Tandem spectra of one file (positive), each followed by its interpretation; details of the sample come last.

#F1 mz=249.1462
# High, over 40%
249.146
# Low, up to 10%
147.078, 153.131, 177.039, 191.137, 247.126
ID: Tentative composition C13H22NaO3+. It comes off at 3.0 min.

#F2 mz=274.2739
# High, over 40%
274.274 [precursor]
# Low, up to 10%
106.086 [C4H12NO2+ loss of C12H24], 230.251, 256.262 [C16H34NO+ loss of H2O]
ID: Composition C16H36NO2+; not identified further. It comes off at 3.3 min.
Structure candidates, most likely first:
- 0.30 Palmitic acid, CCCCCCCCCCCCCCCC(=O)O as [M+NH4]+
- 0.07 Lauryldiethanolamine, CCCCCCCCCCCCN(CCO)CCO as [M+H]+
- 0.63 none of these

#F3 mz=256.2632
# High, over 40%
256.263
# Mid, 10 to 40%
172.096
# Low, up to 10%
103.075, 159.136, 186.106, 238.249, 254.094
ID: Tentative composition C16H34NO+. It comes off at 9.1 min.

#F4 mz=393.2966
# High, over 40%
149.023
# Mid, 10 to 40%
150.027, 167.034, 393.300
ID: Likely formula C22H42O4 ([M+Na]+, ion C22H42NaO4+). It comes off at 10.0 min.

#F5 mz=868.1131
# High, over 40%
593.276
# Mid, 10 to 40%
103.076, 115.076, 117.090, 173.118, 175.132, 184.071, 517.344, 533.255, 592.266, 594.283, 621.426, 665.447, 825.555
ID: Small ions: 115.076 C6H11O2+, 103.076 C5H11O2+. It comes off at 10.0 min.

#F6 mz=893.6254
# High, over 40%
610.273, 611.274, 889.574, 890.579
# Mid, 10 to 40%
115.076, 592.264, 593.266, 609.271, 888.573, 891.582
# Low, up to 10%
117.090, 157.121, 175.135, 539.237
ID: Small ions: 115.076 C6H11O2+. It comes off at 10.1 min.

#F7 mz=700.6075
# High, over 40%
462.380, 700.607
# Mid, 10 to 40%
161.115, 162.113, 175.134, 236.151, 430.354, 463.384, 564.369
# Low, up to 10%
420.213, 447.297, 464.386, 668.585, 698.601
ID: Small ions: 162.113 C7H16NO3+. It comes off at 10.3 min.

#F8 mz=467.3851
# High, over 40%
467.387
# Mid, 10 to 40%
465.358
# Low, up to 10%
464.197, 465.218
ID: Tentative composition C30H52NaO2+. It comes off at 10.4 min.

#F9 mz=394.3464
# High, over 40%
394.347 [precursor]
# Mid, 10 to 40%
134.096 [C9H12N+]
# Low, up to 10%
226.950, 322.254 [C23H32N+ loss of C5H12], 323.260 [C23H33N+•], 331.169, 358.219, 392.224
ID: Tentatively DODPA, CC(C)(C)CC(C)(C)c1ccc(Nc2ccc(C(C)(C)CC(C)(C)C)cc2)cc1 (C28H43N, [M+H]+). Likely class: Benzene and substituted derivatives. It comes off at 11.0 min.
Structure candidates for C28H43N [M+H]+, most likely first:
- 0.68 DODPA, CC(C)(C)CC(C)(C)c1ccc(Nc2ccc(C(C)(C)CC(C)(C)C)cc2)cc1
- 0.12 CCCCCC(C)(C)c1ccc(Nc2ccc(C(C)(C)CCCCC)cc2)cc1
- 0.04 CCC(C)(C)C(C)(C)c1ccc(Nc2ccc(C(C)(C)C(C)(C)CC)cc2)cc1
- 0.16 none of these

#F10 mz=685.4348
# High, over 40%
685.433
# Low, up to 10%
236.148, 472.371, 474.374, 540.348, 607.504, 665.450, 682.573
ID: Tentative composition C42H63NaO4P+. This ion alone may not settle the call. It comes off at 11.2 min.

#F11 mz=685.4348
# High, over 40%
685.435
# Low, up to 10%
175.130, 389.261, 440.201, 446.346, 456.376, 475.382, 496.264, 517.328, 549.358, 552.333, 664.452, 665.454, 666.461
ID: Tentative composition C42H63NaO4P+. This ion alone may not settle the call. It comes off at 11.2 min.

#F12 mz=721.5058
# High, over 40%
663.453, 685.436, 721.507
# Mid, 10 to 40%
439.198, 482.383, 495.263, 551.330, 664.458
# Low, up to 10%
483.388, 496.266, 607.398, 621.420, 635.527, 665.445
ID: Tentative composition C44H70N2O4P+. This ion alone may not settle the call. It comes off at 11.3 min.

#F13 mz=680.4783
# High, over 40%
495.266 [C30H40O4P+ loss of C12H27N], 663.452 [C42H64O4P+ loss of NH3], 664.457 [C42H65O4P+•]
# Mid, 10 to 40%
439.204 [C26H32O4P+], 440.206, 496.270, 551.328 [C34H48O4P+ loss of C8H19N], 607.388 [C38H56O4P+ loss of C4H11N], 665.457
# Low, up to 10%
383.141 [C22H24O4P+], 497.270, 552.333, 608.393
ID: [M+NH4]+ of C42H63O4P, probably Tris(2,4-di-tert-butylphenyl)phosphate, CC(C)(C)c1ccc(OP(=O)(Oc2ccc(C(C)(C)C)cc2C(C)(C)C)Oc2ccc(C(C)(C)C)cc2C(C)(C)C)c(C(C)(C)C)c1. It comes off at 11.3 min.
Structure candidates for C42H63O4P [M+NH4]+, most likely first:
- 0.83 Tris(2,4-di-tert-butylphenyl)phosphate, CC(C)(C)c1ccc(OP(=O)(Oc2ccc(C(C)(C)C)cc2C(C)(C)C)Oc2ccc(C(C)(C)C)cc2C(C)(C)C)c(C(C)(C)C)c1
- 0.17 none of these

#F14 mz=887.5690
# High, over 40%
591.260 [C35H35N4O5+], 609.271 [C35H37N4O6+], 887.567 [precursor]
# Mid, 10 to 40%
531.237 [C33H31N4O3+], 532.245, 548.238 [C33H32N4O4+•], 549.247 [C33H33N4O4+], 559.228, 592.262, 608.265 [C35H36N4O6+•], 610.270
# Low, up to 10%
266.178 [C18H22N2+•], 489.313, 679.455
ID: Tentative composition C55H75N4O6+. It comes off at 11.7 min.
Structure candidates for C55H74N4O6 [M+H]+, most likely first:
- 0.14 Bacteriochlorophyll B, CC=C1c2cc3[nH]c4c(c3C)C(=O)C(C(=O)OC)c4c3nc(cc4[nH]c(cc(n2)C1C)c(C(C)=O)c4C)C(C)C3CCC(=O)OCC=C(C)CCCC(C)CCCC(C)CCCC(C)C
- 0.05 C=Cc1c(=CO)c2cc3nc(c4c5nc(cc6[nH]c(cc1[nH]2)c(C)c6CC)=C(C)C5=C(O)C4C(=O)OC)C(CCC(=O)OCC=C(C)CCCC(C)CCCC(C)CCCC(C)C)C3C
- 0.04 C=Cc1c2[nH]c(c1C)C=C1NC(=C3c4[nH]c(c(C)c4C(=O)C3C(=O)OC)C=c3[nH]c(c(C=O)c3CC)=C2)C(CCC(=O)OCC=C(C)CCCC(C)CCCC(C)CCCC(C)C)C1C
- 0.03 C=Cc1c(C)c2cc3nc(c4c5[nH]c(cc6nc(cc1[nH]2)C(CO)=C6CC)c(C)c5C(O)=C4C(=O)OC)C(CCC(=O)OCC=C(C)CCCC(C)CCCC(C)CCCC(C)C)C3C
- 0.74 none of these

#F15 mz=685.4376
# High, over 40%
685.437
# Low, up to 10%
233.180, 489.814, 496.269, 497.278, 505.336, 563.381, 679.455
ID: Tentative composition C42H63NaO4P+. This ion alone may not settle the call. It comes off at 11.8 min.

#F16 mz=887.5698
# High, over 40%
591.259 [C35H35N4O5+], 609.271 [C35H37N4O6+], 887.569 [precursor]
# Mid, 10 to 40%
531.237 [C33H31N4O3+], 532.237 [C34H32N2O4+•], 548.242 [C35H34NO5+], 549.246 [C33H33N4O4+], 550.249 [C34H34N2O5+•], 592.258 [C36H36N2O6+•], 608.262 [C35H36N4O6+•], 610.271
# Low, up to 10%
559.234 [C34H31N4O4+], 560.229 [C35H32N2O5+•], 620.403
ID: Likely formula C55H74N4O6 ([M+H]+, ion C55H75N4O6+). Likely class: Tetrapyrroles and derivatives. It comes off at 12.2 min.
Structure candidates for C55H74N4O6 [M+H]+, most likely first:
- 0.20 Bacteriochlorophyll B, CC=C1c2cc3[nH]c4c(c3C)C(=O)C(C(=O)OC)c4c3nc(cc4[nH]c(cc(n2)C1C)c(C(C)=O)c4C)C(C)C3CCC(=O)OCC=C(C)CCCC(C)CCCC(C)CCCC(C)C
- 0.05 C=Cc1c2[nH]c(c1C)C=C1NC(=C3c4[nH]c(c(C)c4C(=O)C3C(=O)OC)C=c3[nH]c(c(C=O)c3CC)=C2)C(CCC(=O)OCC=C(C)CCCC(C)CCCC(C)CCCC(C)C)C1C
- 0.75 none of these

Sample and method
Organism or sample type: Cyanobacteria
Acquired on: maXis
Study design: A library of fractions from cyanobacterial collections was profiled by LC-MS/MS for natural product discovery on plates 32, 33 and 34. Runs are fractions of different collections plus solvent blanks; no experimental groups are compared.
Study: Cyanobacteria Plate 32 33 34
Tags: cyanobacterial extracts
